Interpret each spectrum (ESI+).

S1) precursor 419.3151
- main peaks [25-100%]: 149.0234 [C8H5O3+] / 85.1012 [C6H13+] / 71.0856 [C5H11+] / 57.0702 [C4H9+]
Assignment: Ion C26H43O4+, likely [M+H]+ of C26H42O4; structure open. Confidence 0.98. RT = 11.0 min.
Candidates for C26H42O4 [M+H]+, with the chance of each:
- Diisononyl phthalate, CC(C)CCCCCCOC(=O)c1ccccc1C(=O)OCCCCCCC(C)C (30%)
- Bis(3,5,5-trimethylhexyl) phthalate, CC(CCOC(=O)c1ccccc1C(=O)OCCC(C)CC(C)(C)C)CC(C)(C)C (5%)
- bis(2,4-dimethylheptyl) benzene-1,2-dicarboxylate, CCCC(C)CC(C)COC(=O)c1ccccc1C(=O)OCC(C)CC(C)CCC (3%)
- not listed (62%)

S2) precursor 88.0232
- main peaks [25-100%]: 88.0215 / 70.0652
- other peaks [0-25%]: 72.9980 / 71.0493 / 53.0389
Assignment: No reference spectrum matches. Formula: undetermined. RT = 11.0 min

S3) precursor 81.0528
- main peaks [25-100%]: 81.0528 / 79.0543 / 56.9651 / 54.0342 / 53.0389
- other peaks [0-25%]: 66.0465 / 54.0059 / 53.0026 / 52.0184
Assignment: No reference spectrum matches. Formula: undetermined. RT = 11.0 min

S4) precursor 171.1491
- main peaks [25-100%]: 171.1491 [C9H19N2O+ (precursor)] / 89.0709 [C3H9N2O+ (C6H10 lost)]
- other peaks [0-25%]: 83.0854 [C6H11+ (C3H8N2O lost)] / 72.0444 [C3H6NO+ (C6H13N lost)] / 55.0545 [C4H7+]
Assignment: Ion C9H19N2O+, likely [M+H]+ of C9H18N2O; structure open. Confidence 0.90. RT = 11.0 min.
Candidates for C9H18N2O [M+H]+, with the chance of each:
- 3-Cyclohexyl-1,1-dimethylurea, CN(C)C(=O)NC1CCCCC1 (28%)
- not listed (72%)

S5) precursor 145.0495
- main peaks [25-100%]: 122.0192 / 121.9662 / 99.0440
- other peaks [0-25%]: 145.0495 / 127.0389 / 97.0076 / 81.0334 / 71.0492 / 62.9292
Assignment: Ion formula C6H9O4+; adduct and structure open. May be an in-source fragment. Some main peaks are unassigned, so the spectrum may be mixed. RT = 11.0 min

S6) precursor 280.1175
- main peaks [25-100%]: 216.1022 [C13H14NO2+ (CH2O2 + H2O lost)] / 149.0235 [C8H5O3+] / 132.1019 [C6H14NO2+] / 86.0964 [C5H12N+]
- other peaks [0-25%]: 239.0892 / 234.1127 [C13H16NO3+ (CH2O2 lost)] / 160.0391 [C9H6NO2+] / 109.0955 / 76.1082 / 69.0702 [C5H9+] / 62.9029 / 62.0872
Assignment: [M+H]+ of C14H17NO5; a weak lead is 2-[[(1S)-1-carboxy-3-methylbutyl]carbamoyl]benzoic acid, CC(C)CC(NC(=O)c1ccccc1C(=O)O)C(=O)O or something close to it. Confidence 0.56. RT = 11.0 min.
Candidates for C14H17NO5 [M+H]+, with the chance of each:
- 2-[[(1S)-1-carboxy-3-methylbutyl]carbamoyl]benzoic acid, CC(C)CC(NC(=O)c1ccccc1C(=O)O)C(=O)O (56%)
- CCC(C)C(NC(=O)c1ccccc1C(=O)O)C(=O)O (in silico) (3%)
- not listed (41%)

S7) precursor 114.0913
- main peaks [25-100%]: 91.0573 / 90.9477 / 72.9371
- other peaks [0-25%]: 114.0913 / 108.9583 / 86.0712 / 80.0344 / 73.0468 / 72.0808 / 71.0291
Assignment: Ion formula C6H12NO+; adduct and structure open. This ion alone may not settle the call. Some main peaks are unassigned, so the spectrum may be mixed. RT = 11.0 min

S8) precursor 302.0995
- main peaks [25-100%]: 302.0996 [C14H17NNaO5+ (precursor)] / 154.0838 [C6H13NNaO2+]
- other peaks [0-25%]: 189.0157 [C8H6NaO4+] / 171.0054
Assignment: Ion formula probably C14H17NNaO5+. Confidence 0.89. RT = 11.1 min.
Candidates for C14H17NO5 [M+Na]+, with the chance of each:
- COC(=O)C(C)CN(C)C(=O)c1ccccc1C(=O)O (7%)
- 2-[(3-methoxyoxolan-3-yl)methylcarbamoyl]benzoic acid, COC1(CNC(=O)c2ccccc2C(=O)O)CCOC1 (4%)
- 2-[(3-ethoxy-3-oxopropyl)-methylcarbamoyl]benzoic acid, CCOC(=O)CCN(C)C(=O)c1ccccc1C(=O)O (4%)
- 2-[[(1S)-1-carboxy-3-methylbutyl]carbamoyl]benzoic acid, CC(C)CC(NC(=O)c1ccccc1C(=O)O)C(=O)O (4%)
- 2-[[(3S,4R)-4-ethoxyoxolan-3-yl]carbamoyl]benzoic acid, CCOC1COCC1NC(=O)c1ccccc1C(=O)O (4%)
- not listed (77%)

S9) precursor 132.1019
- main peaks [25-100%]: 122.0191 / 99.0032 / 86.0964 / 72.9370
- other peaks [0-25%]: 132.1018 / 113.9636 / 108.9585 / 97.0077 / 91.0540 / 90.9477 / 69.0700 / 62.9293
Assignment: Ion C6H14NO2+, likely [M+H]+ of C6H13NO2; structure open. Some main peaks are unassigned, so the spectrum may be mixed. RT = 11.1 min

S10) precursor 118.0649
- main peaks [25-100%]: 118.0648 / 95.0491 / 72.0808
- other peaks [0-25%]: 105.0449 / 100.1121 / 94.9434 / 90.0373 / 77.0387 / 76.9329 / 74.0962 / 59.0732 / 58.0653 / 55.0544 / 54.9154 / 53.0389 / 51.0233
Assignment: Ion formula C8H8N+; adduct and structure open. RT = 11.1 min

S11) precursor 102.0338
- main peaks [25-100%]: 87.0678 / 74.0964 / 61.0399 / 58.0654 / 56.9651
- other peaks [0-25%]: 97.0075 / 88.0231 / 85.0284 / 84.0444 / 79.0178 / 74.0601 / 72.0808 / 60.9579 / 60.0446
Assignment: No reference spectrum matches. Formula: undetermined. RT = 11.1 min

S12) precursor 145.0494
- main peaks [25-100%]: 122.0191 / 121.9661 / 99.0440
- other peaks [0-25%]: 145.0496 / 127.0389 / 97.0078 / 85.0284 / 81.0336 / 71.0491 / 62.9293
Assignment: Ion formula C6H9O4+; adduct and structure open. Some main peaks are unassigned, so the spectrum may be mixed. RT = 11.2 min

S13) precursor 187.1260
- main peaks [25-100%]: 187.1265 [C9H19N2S+ (precursor)] / 88.0215 [C3H6NS+ (C6H13N lost)]
- other peaks [0-25%]: 83.0855 [C6H11+] / 75.9451
Assignment: Ion C9H19N2S+, likely [M+H]+ of C9H18N2S; structure open. Confidence 0.89. RT = 11.2 min.
Candidates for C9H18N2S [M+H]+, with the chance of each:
- 3-cyclohexyl-1,1-dimethylthiourea, CN(C)C(=S)NC1CCCCC1 (7%)
- N,4-diethyl-4-methyl-1,3-thiazinan-2-imine, CCN=C1NC(C)(CC)CCS1 (4%)
- not listed (89%)

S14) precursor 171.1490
- main peaks [25-100%]: 171.1491 [C9H19N2O+ (precursor)] / 89.0709 [C3H9N2O+ (C6H10 lost)] / 72.0444 [C3H6NO+ (C6H13N lost)]
- other peaks [0-25%]: 148.0182 / 83.0855 [C6H11+ (C3H8N2O lost)] / 55.0545
Assignment: Ion C9H19N2O+, likely [M+H]+ of C9H18N2O; structure open. Confidence 0.90. RT = 11.2 min.
Candidates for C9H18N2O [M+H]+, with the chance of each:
- 3-Cyclohexyl-1,1-dimethylurea, CN(C)C(=O)NC1CCCCC1 (28%)
- not listed (72%)

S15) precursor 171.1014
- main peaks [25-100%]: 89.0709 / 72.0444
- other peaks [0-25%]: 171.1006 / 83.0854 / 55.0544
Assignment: Ion formula C9H15O3+; adduct and structure open. RT = 11.2 min

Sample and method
Organism or sample type: Homo sapiens
Sample metadata: material: serum (reference material SRM 909c); method: LC-MS/MS positive, data-dependent MS2 setting IE0
Title: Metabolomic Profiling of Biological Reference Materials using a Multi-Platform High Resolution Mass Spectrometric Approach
Keywords: Metabolomics, Biofluid
MassIVE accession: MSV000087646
